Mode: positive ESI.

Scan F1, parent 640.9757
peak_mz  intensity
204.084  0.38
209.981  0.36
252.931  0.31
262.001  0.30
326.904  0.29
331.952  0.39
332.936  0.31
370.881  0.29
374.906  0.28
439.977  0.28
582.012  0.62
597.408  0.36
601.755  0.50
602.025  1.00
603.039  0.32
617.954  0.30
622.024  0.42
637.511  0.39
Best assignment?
Likely inorganic or metal-containing ion. RT = 73 s

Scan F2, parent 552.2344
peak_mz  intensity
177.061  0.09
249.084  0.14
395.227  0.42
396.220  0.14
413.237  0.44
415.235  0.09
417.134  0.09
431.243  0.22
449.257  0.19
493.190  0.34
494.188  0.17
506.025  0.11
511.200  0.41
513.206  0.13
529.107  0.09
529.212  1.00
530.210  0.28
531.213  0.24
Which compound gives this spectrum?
No formula scored well. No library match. RT = 263 s

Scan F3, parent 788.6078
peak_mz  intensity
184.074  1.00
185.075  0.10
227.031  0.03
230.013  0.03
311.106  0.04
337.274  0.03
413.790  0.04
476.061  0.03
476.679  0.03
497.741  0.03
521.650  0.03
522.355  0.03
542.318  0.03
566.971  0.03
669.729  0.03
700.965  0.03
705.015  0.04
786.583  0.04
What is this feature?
Best ion formula, uncertain: C44H85NO8P+. What was isolated is the M+2 isotope of that ion. RT = 347 s

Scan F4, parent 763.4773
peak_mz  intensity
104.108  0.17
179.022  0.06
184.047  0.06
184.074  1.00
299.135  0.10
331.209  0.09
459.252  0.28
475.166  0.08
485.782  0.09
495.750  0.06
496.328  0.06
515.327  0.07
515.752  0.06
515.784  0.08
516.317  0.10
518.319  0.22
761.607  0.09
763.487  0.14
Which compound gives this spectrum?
By mass alone: 104.108 C5H14NO+. Possible markers: 104.108 (choline). No formula scored well. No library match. RT = 366 s

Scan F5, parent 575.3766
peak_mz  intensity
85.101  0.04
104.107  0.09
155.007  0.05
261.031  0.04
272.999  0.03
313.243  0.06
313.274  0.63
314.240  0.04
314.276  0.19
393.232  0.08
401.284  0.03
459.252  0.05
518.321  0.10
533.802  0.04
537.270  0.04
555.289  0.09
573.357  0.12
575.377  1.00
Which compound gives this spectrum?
By mass alone: 104.107 C5H14NO+, 85.101 C6H13+. No formula scored well. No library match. RT = 368 s

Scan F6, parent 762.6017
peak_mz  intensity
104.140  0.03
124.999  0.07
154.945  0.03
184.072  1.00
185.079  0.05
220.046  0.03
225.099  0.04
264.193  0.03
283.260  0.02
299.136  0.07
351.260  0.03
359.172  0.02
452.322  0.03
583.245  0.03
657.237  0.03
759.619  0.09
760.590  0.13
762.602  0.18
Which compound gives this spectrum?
Ion formula C42H85NO8P+; adduct and structure open. RT = 407 s

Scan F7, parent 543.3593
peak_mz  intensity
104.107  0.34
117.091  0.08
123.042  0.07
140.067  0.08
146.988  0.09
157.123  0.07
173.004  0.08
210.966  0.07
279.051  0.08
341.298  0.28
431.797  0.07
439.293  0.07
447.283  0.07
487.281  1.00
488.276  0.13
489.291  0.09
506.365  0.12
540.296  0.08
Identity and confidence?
By mass alone: 157.123 C9H17O2+, 104.107 C5H14NO+. Possible markers: 104.107 (choline). No formula scored well. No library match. RT = 414 s

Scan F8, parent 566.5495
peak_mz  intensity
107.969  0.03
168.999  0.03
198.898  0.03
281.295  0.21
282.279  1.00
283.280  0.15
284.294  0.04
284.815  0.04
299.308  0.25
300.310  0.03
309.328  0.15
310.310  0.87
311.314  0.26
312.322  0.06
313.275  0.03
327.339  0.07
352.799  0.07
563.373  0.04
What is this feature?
Candidate ion formulas, none certain: C36H72NO3+ (34% of fragment height). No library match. RT = 537 s

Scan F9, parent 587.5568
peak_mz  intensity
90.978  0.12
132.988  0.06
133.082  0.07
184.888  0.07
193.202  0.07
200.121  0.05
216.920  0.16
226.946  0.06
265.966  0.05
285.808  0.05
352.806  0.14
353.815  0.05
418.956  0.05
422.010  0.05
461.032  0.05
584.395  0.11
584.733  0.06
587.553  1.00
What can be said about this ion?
Likely inorganic or metal-containing ion. RT = 574 s

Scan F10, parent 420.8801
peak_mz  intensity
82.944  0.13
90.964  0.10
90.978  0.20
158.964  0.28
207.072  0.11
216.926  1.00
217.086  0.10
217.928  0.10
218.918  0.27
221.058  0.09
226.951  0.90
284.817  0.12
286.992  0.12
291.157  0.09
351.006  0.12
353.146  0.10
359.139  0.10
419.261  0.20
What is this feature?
Likely inorganic or metal-containing ion. RT = 605 s

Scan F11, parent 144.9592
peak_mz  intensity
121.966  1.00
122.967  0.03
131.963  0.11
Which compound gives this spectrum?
Likely inorganic or metal-containing ion. RT = 617 s

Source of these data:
Organism: Homo sapiens
Instrument: impact
Extract: ethanol-water (9:1)
Clinical group: healthy
Method: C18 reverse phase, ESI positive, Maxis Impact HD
Material: feces
Time: day 2
Title: Malawi Legume Study
